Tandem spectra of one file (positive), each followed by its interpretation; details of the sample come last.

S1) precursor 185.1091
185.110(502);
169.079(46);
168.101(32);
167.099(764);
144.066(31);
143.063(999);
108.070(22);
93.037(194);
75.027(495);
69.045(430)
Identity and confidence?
Precursor loses H2O to 167.099, C3H6 to 143.063. RT 768 s.

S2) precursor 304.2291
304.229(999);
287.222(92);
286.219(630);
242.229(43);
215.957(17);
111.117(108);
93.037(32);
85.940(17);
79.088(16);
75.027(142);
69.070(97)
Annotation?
Ranked ion formulas (unconfirmed): C16H34NO2S+, score 0.49. Precursor loses H2O to 286.219. By mass alone: 111.117 C8H15+, 69.070 C5H9+. RT 763 s.

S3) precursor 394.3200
394.314(195);
377.320(153);
311.236(47);
307.242(41) C23H31+ (loss of C3H9N3);
293.226(126) C22H29+ (loss of C4H11N3);
271.205(34);
269.187(265);
268.181(351) C17H22N3+ (loss of C9H18);
267.173(38);
253.195(161) C19H25+ (loss of C7H15N3);
251.179(234) C19H23+ (loss of C7H17N3);
241.160(62);
237.165(33);
213.163(49) C16H21+ (loss of C10H19N3);
211.149(128) C16H19+ (loss of C10H21N3);
199.148(66) C15H19+ (loss of C11H21N3);
185.132(33);
173.096(126);
159.117(27);
155.908(25);
109.102(48) C8H13+;
107.085(33);
95.085(48) C7H11+;
83.086(380) C6H11+;
81.070(60) C6H9+;
69.070(999) C5H9+;
67.055(55) C5H7+;
57.070(118) C4H9+
What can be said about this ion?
Best ion formula, uncertain: C26H40N3+. Estimated probability 0.59. RT 776 s.

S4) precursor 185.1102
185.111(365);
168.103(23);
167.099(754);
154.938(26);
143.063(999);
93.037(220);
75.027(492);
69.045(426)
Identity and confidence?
Precursor loses H2O to 167.099, C3H6 to 143.063. By mass alone: 69.045 C3H5N2+. RT 778 s.

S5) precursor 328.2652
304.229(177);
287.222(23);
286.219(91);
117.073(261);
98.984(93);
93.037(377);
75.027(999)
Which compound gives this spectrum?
Ranked ion formulas (unconfirmed): C19H38NOS+, score 0.48. RT 755 s.

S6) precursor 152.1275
135.102(471) C6H15O3+ (loss of NH3);
117.091(150) C6H13O2+ (loss of H2O + NH3);
89.060(641) C4H9O2+ (loss of C2H9NO);
74.069(86);
73.065(999) C4H9O+ (piece *CCOCC);
59.940(59);
59.050(69) C3H7O+ (loss of C3H11NO2)
Identity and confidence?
Likely 2-(2-Ethoxyethoxy)ethanol, CCOCCOCCO (C6H14O3, [M+NH4]+). Likely class: Organooxygen compounds. Estimated probability 0.81. RT 753 s.
Possible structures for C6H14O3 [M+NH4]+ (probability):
2-(2-Ethoxyethoxy)ethanol, CCOCCOCCO, p=0.81
none of these, p=0.19

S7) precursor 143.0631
143.063(999) C6H11N2S+ (precursor);
90.024(75);
81.966(59);
75.027(121) C3H7S+ (loss of C3H4N2);
69.045(453) C3H5N2+ (loss of C3H6S)
Annotation?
Best ion formula, uncertain: C6H11N2S+. Estimated probability 0.54. RT 780 s.
Possible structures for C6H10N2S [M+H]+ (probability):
3-imidazol-1-ylpropane-1-thiol, SCCCn1ccnc1, p=0.39
none of these, p=0.61

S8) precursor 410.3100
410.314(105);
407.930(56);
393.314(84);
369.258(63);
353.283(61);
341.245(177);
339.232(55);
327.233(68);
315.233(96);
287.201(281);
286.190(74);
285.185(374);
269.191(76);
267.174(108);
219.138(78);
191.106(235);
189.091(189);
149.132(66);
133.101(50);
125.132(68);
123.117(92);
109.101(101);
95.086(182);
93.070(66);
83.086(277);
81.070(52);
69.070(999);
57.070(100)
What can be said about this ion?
By mass alone: 149.132 C11H17+, 125.132 C9H17+, 123.117 C9H15+, 109.101 C8H13+, 95.086 C7H11+, 93.070 C7H9+, 83.086 C6H11+, 81.070 C6H9+, 69.070 C5H9+, 57.070 C4H9+. RT 773 s.

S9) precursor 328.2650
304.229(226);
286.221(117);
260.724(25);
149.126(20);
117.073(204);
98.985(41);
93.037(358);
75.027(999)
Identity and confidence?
Ranked ion formulas (unconfirmed): C19H38NOS+, score 0.31. RT 787 s.

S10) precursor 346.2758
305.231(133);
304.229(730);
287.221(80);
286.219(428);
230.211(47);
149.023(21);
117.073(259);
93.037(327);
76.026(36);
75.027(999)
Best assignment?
Ranked ion formulas (unconfirmed): C19H40NO2S+, score 0.23. Precursor loses C3H6 to 304.229. RT 771 s.

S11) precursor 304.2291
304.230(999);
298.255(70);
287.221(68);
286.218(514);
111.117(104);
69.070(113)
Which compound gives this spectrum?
By mass alone: 111.117 C8H15+, 69.070 C5H9+. RT 784 s.

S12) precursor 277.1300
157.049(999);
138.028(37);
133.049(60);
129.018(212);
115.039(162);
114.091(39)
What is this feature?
By mass alone: 129.018 C5H5O4+, 115.039 C5H7O3+. RT 794 s.

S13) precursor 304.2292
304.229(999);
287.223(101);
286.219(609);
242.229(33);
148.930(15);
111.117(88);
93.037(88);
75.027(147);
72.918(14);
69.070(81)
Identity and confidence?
Ranked ion formulas (unconfirmed): C16H34NO2S+, score 0.49. Precursor loses H2O to 286.219. By mass alone: 111.117 C8H15+, 69.070 C5H9+. RT 795 s.

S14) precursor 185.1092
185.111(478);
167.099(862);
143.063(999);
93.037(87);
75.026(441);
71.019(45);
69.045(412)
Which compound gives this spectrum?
Precursor loses H2O to 167.099, C3H6 to 143.063. By mass alone: 69.045 C3H5N2+. RT 789 s.

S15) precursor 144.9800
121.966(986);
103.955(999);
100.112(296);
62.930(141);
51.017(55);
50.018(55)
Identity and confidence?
Likely inorganic or metal-containing ion. Estimated probability 0.80. RT 759 s.

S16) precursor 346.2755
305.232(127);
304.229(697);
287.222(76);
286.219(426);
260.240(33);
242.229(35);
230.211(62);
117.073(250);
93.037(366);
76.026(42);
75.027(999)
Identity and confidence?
Ranked ion formulas (unconfirmed): C19H40NO2S+, score 0.13. Precursor loses C3H6 to 304.229. RT 750 s.

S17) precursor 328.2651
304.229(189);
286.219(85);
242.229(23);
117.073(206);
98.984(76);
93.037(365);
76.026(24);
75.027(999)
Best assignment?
Ranked ion formulas (unconfirmed): C19H38NOS+, score 0.31. RT 777 s.

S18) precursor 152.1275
135.101(447) C6H15O3+ (loss of NH3);
117.091(245) C6H13O2+ (loss of H2O + NH3);
108.981(51);
89.060(403) C4H9O2+ (loss of C2H9NO);
73.065(999) C4H9O+ (piece *CCOCC);
59.050(98) C3H7O+ (loss of C3H11NO2);
57.964(46)
What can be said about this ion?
Likely 2-(2-Ethoxyethoxy)ethanol, CCOCCOCCO (C6H14O3, [M+NH4]+). Likely class: Organooxygen compounds. Estimated probability 0.81. RT 774 s.
Possible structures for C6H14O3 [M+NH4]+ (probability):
2-(2-Ethoxyethoxy)ethanol, CCOCCOCCO, p=0.81
none of these, p=0.19

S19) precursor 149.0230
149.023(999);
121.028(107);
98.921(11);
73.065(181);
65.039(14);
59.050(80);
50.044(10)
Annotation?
Ion formula C8H5O3+; adduct and structure open. RT 776 s.

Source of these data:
Organisms in the study include: Bacteria, Fungi
Acquired on: Q Exactive Plus
Study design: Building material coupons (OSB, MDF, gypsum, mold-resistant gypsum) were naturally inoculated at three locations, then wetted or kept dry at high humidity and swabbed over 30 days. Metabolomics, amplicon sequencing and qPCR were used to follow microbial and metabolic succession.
Material: building material coupon swab
Setting: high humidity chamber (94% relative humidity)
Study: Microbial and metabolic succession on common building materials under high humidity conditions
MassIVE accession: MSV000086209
